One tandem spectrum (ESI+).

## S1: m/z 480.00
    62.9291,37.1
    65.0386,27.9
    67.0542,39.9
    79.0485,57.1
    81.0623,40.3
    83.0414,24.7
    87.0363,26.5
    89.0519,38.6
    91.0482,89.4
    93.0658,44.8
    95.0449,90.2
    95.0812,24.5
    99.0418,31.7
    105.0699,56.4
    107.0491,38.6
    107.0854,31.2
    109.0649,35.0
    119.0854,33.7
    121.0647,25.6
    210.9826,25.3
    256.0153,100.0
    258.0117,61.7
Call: Reads as inorganic or metal-containing ion. A better scan would help confirm this. RT 4.9 min.

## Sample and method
Study organism: Water
Material: river water passive sampler extract
Method: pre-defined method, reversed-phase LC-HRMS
